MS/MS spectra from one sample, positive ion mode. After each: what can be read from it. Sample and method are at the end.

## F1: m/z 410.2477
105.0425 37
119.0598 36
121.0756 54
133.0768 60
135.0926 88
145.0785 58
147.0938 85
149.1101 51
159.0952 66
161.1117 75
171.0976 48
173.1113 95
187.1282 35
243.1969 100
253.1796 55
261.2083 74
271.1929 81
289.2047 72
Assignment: Low-mass fragments fit 121.0756 C7H9N2+. No confident formula. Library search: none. Elutes at 3.8 min.

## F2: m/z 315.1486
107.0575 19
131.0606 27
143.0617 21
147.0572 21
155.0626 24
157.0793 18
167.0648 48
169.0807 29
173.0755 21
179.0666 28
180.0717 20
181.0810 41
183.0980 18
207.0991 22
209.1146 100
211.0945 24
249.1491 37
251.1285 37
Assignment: No confident formula. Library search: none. Elutes at 3.2 min.

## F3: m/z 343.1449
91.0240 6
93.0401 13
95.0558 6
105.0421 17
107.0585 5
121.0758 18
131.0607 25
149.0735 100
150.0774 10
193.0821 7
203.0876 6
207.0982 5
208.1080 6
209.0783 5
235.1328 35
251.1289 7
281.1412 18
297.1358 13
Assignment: Low-mass fragments fit 121.0758 C7H9N2+. No confident formula. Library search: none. Elutes at 3.3 min.

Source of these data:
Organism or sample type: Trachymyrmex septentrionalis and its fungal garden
MS platform: impact HD
Latitude and longitude as deposited: 34.93 N, 79.36 W
Material: fungus garden
Extract: dichloromethane:methanol 2:1
Title: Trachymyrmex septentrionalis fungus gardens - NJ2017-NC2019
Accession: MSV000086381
